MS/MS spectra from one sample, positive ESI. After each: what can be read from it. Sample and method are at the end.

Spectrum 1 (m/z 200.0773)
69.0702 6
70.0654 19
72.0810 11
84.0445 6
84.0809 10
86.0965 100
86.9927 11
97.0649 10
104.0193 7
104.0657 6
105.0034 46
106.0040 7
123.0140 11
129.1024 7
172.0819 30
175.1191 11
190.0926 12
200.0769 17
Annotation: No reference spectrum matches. No formula scored well. Precursor loses CO to 172.0819. It comes off at 0.4 min.

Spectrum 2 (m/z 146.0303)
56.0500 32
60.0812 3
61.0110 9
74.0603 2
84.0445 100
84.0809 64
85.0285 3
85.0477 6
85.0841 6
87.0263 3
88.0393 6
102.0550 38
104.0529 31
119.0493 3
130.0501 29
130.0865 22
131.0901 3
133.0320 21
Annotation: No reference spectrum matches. No formula scored well. Fragments with one fitting formula: 88.0393 C3H6NO2+. It comes off at 0.5 min.

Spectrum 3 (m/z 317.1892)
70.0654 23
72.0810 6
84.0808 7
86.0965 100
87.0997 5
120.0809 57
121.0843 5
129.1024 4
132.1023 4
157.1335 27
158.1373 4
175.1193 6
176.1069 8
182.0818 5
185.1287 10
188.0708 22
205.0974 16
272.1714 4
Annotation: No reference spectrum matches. Ranked ion formulas (unconfirmed): C15H29N2O3S+ (score 0.19, explains 71%). Fragments with one fitting formula: 86.0965 C5H12N+, 84.0808 C5H10N+, 72.0810 C4H10N+, 70.0654 C4H8N+. Often a marker: 86.0965 (leucine or isoleucine immonium), 70.0654 (proline immonium); isomers are possible. It comes off at 2.4 min.

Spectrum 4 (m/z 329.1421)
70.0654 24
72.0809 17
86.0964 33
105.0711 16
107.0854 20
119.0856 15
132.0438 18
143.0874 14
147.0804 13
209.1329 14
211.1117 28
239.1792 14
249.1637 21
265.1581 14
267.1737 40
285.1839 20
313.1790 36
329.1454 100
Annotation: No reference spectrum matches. No formula scored well. Fragments with one fitting formula: 119.0856 C9H11+, 107.0854 C8H11+, 105.0711 C8H9+, 86.0964 C5H12N+, 72.0809 C4H10N+, 70.0654 C4H8N+. Often a marker: 86.0964 (leucine or isoleucine immonium), 70.0654 (proline immonium); isomers are possible. It comes off at 2.7 min.

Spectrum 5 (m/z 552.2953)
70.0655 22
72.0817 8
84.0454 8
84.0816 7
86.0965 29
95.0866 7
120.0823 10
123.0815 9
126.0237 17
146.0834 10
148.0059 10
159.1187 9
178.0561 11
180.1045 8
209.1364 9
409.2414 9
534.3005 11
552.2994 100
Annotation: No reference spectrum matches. No formula scored well. Fragments with one fitting formula: 123.0815 C8H11O+, 95.0866 C7H11+, 86.0965 C5H12N+, 84.0816 C5H10N+, 84.0454 C4H6NO+, 72.0817 C4H10N+, 70.0655 C4H8N+. Often a marker: 84.0816 (lysine or pipecolate immonium), 84.0454 (glutamate or glutamine fragment), 70.0655 (proline immonium); isomers are possible. It comes off at 3.4 min.

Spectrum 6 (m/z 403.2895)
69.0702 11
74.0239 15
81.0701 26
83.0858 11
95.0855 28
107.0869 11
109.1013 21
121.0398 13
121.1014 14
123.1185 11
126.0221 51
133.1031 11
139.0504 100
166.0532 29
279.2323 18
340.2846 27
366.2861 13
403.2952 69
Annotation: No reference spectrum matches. No formula scored well. Fragments with one fitting formula: 121.1014 C9H13+, 109.1013 C8H13+, 95.0855 C7H11+, 83.0858 C6H11+, 81.0701 C6H9+, 74.0239 C2H4NO2+, 69.0702 C5H9+. It comes off at 5.3 min.

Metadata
Source: Mus musculus
Mass spectrometer: Q-Exactive
Study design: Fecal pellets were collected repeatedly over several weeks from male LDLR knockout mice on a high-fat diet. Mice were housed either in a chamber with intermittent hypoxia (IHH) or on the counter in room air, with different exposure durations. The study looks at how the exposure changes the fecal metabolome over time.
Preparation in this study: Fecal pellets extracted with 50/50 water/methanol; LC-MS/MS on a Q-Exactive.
Setting: In chamber
Treatment: intermittent hypoxia (IHH)
Medium: high-fat diet
Time: collection 6
Dose: 8 weeks
Latitude and longitude as deposited: 32.84 N, 117.26 W
Cage: 1
Genotype: LDLR knockout
Material: feces
Extract: 50/50 water/methanol
Study: Mouse Fecal Metabolites
Keywords: Mouse, Fecal, Feces
